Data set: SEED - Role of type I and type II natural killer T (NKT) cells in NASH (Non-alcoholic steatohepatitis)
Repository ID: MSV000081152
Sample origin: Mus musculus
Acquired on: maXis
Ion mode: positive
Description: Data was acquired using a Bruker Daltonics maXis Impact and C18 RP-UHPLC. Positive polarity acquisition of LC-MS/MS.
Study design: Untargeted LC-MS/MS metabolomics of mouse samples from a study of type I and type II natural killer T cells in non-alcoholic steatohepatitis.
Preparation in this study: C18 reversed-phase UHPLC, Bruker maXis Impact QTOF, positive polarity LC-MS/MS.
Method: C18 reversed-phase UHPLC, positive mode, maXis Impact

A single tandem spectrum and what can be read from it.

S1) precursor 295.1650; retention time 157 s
72.083  6; 84.080  24 C5H10N+; 86.098  37; 107.051  7; 110.072  20; 116.990  6; 120.082  21; 126.053  8; 129.100  13; 130.048  6; 130.089  8; 134.096  5 C9H12N+; 136.061  100 C4H10NO4+; 137.070  6; 147.117  6 C11H15+; 156.075  7; 158.092  8; 164.092  8 C6H14NO4+; 165.058  7; 176.069  6; 178.081  6; 183.114  8; 192.110  9; 206.118  17 C12H16NO2+ loss of C3H7NO2; 209.123  6; 210.112  8 C11H16NO3+ loss of C4H7NO
Call: [M+H]+ of C15H22N2O4; a weak lead is H-Leu-Tyr-OH, CC(C)CC(N)C(=O)NC(Cc1ccc(O)cc1)C(=O)O or something close to it. Class: Carboxylic acids and derivatives. A better scan would help confirm this. Estimated probability 0.53.
Chance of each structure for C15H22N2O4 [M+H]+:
H-Leu-Tyr-OH, CC(C)CC(N)C(=O)NC(Cc1ccc(O)cc1)C(=O)O: 0.53
Ile-Tyr, CCC(C)C(N)C(=O)NC(Cc1ccc(O)cc1)C(=O)O: 0.08
none of these: 0.39
